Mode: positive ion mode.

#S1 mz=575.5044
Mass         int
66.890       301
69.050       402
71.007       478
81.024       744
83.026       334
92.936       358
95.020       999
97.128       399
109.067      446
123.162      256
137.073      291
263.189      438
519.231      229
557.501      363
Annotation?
Formula: undetermined. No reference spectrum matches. Elutes at 24.2 min.

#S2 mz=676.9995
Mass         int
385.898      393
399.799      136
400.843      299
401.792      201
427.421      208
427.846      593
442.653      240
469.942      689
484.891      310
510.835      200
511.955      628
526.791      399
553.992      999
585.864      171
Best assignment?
Reads as inorganic or metal-containing ion. Confidence 0.65. Elutes at 24.2 min.

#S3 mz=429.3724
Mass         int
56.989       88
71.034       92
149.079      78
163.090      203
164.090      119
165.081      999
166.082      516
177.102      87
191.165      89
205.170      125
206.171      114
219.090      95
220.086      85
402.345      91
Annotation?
Ion formula C29H49O2+; adduct and structure open. A better scan would help confirm this. Some main peaks are unassigned, so the spectrum may be mixed. Elutes at 24.2 min.

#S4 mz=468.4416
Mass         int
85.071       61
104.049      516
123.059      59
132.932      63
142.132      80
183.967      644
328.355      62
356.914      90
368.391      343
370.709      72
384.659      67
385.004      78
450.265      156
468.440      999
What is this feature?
Best ion formula, uncertain: C29H58NO3+. A better scan would help confirm this. Elutes at 24.2 min.

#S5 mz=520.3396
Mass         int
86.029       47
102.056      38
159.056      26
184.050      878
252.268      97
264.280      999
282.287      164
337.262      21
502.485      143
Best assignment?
Ion formula C26H51NO7P+; adduct and structure open. A better scan would help confirm this. Elutes at 24.2 min.

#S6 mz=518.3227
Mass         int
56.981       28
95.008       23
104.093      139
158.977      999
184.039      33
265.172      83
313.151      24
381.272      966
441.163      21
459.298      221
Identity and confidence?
Best ion formula, uncertain: C24H50NNaO7P+. This ion alone may not settle the call. Elutes at 24.2 min.

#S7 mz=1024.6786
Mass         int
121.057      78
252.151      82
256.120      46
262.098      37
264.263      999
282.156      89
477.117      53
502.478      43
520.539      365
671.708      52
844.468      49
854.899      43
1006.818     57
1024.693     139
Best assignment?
Best ion formula, uncertain: C52H98NO18+. Some main peaks are unassigned, so the spectrum may be mixed. Elutes at 24.2 min.

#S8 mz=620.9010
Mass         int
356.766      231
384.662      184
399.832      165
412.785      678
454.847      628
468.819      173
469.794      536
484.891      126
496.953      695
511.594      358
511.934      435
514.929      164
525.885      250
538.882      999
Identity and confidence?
Reads as inorganic or metal-containing ion. Confidence 0.65. Elutes at 24.2 min.

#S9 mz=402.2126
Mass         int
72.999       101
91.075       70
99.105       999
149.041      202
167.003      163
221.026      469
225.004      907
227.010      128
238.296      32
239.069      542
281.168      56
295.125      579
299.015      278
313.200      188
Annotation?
Reads as siloxane background ion. A better scan would help confirm this. Confidence 0.93. Elutes at 24.2 min.

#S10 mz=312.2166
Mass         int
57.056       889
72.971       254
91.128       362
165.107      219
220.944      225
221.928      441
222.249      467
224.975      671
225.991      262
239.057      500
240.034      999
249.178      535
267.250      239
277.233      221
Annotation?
Best ion formula, uncertain: C17H30NO4+. A better scan would help confirm this. Some main peaks are unassigned, so the spectrum may be mixed. Elutes at 24.2 min.

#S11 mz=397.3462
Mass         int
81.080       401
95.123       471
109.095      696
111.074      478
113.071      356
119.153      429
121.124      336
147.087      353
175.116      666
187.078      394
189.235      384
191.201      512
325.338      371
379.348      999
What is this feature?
Formula: undetermined. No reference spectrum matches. Elutes at 24.2 min.

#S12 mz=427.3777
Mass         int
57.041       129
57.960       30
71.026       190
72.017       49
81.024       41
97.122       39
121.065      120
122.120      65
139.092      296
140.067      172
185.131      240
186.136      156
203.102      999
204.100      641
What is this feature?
Ion formula C26H51O4+; adduct and structure open. A better scan would help confirm this. Some main peaks are unassigned, so the spectrum may be mixed. Elutes at 24.2 min.

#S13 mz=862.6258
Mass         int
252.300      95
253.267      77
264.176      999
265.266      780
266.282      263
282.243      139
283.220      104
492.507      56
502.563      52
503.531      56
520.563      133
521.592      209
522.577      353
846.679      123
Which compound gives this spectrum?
Best ion formula, uncertain: C46H88NO13+. Elutes at 24.2 min.

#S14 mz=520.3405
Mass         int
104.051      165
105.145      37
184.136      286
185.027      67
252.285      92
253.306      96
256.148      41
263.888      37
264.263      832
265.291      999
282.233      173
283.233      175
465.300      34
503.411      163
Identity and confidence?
Ion formula C26H51NO7P+; adduct and structure open. A better scan would help confirm this. Elutes at 24.2 min.

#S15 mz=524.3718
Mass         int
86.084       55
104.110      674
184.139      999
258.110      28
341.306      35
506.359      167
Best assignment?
Precursor loses H2O to 506.359. Best ion formula, uncertain: C26H55NO7P+. A better scan would help confirm this. Elutes at 24.2 min.

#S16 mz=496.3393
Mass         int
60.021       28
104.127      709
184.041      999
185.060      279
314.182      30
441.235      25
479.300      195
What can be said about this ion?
Best ion formula, uncertain: C24H51NO7P+. Elutes at 24.2 min.

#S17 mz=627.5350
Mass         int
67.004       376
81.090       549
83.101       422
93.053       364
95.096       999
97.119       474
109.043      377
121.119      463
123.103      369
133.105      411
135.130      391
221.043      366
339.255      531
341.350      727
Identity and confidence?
Best ion formula, uncertain: C41H71O4+. A better scan would help confirm this. Some main peaks are unassigned, so the spectrum may be mixed. Elutes at 24.2 min.

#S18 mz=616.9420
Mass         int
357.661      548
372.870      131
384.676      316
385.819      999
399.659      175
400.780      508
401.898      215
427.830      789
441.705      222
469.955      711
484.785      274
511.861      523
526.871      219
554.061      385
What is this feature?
Reads as inorganic or metal-containing ion. Confidence 0.65. Elutes at 24.2 min.

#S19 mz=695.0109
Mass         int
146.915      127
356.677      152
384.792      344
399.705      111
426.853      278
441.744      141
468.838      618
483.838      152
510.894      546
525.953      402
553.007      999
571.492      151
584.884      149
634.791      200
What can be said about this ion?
Reads as inorganic or metal-containing ion. Confidence 0.65. Elutes at 24.2 min.

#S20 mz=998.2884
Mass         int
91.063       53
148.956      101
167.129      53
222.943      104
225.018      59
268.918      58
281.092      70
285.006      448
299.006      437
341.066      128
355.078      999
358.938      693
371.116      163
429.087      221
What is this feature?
Reads as siloxane background ion. A better scan would help confirm this. Confidence 0.93. Elutes at 24.2 min.

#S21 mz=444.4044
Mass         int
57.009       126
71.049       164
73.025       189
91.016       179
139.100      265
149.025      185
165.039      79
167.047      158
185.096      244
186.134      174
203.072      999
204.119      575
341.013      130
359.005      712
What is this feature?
Best ion formula, uncertain: C26H54NO4+. Some main peaks are unassigned, so the spectrum may be mixed. Elutes at 24.2 min.

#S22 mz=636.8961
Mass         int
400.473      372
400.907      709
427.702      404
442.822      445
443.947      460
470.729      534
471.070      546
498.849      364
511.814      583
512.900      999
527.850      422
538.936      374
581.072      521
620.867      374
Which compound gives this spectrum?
Reads as inorganic or metal-containing ion. Confidence 0.65. Elutes at 24.2 min.

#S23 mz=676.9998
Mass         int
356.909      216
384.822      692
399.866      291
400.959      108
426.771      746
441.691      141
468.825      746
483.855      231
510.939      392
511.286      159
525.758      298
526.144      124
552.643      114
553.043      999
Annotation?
Reads as inorganic or metal-containing ion. Confidence 0.65. Elutes at 24.2 min.

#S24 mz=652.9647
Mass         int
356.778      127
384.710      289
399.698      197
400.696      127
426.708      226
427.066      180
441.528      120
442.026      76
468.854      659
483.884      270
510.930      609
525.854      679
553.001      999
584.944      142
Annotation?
Reads as inorganic or metal-containing ion. Confidence 0.65. Elutes at 24.2 min.

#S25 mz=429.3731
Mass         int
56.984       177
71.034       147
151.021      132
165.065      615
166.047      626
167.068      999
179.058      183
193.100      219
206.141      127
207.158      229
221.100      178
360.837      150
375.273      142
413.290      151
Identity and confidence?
Best ion formula, uncertain: C29H49O2+. A better scan would help confirm this. Some main peaks are unassigned, so the spectrum may be mixed. Elutes at 24.2 min.

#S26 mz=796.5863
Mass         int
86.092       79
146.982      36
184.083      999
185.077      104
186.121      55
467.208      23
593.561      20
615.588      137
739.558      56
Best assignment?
Best ion formula, uncertain: C45H83NO8P+. Elutes at 24.2 min.

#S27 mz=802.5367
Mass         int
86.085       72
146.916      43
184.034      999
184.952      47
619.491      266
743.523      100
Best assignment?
A weak lead: PC 36:5, C44H78NO8P, [M+Na]+. This ion alone may not settle the call. Confidence 0.67. Elutes at 24.2 min.

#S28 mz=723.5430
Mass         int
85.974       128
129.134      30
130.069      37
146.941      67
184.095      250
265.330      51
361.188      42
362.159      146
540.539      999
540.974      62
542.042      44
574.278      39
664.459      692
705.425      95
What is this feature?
Best ion formula, uncertain: C39H77N2NaO6P+. This ion alone may not settle the call. Elutes at 24.2 min.

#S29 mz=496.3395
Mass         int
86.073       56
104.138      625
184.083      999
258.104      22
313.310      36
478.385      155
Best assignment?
Ion formula C24H51NO7P+; adduct and structure open. A better scan would help confirm this. Elutes at 24.2 min.

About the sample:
Sample origin: Homo sapiens
Acquired on: Orbitrap Eclipse
Sample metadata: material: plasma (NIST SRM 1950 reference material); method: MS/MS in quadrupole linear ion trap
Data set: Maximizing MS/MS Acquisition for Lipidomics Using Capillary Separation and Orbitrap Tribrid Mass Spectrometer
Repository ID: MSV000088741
